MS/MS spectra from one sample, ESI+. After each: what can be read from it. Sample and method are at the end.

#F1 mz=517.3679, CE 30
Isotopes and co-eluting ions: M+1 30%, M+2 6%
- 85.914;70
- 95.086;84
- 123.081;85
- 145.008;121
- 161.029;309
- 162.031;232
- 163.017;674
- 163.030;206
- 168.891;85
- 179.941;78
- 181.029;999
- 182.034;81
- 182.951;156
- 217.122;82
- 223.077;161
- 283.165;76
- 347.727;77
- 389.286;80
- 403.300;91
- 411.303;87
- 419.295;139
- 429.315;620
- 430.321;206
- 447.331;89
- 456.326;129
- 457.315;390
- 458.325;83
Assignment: No confident formula. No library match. RT 26.6 min.

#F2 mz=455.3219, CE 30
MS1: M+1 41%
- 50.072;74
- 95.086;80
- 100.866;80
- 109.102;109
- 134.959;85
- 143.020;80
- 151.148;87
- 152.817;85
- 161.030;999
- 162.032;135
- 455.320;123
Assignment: No confident formula. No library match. RT 26.6 min.

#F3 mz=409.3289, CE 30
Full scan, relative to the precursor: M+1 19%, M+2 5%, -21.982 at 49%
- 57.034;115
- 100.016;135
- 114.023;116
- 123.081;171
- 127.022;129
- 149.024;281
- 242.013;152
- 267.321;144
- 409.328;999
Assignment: Ion formula C23H46NaO4+; adduct and structure open. Another ion of the same compound would help confirm this. RT 26.7 min.

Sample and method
Organism listed for the study: Reticulitermes speratus
Acquired on: Q Exactive
Sample metadata: tissue: Queen food; isolate: QF_MT552; organism: Reticulitermes speratus
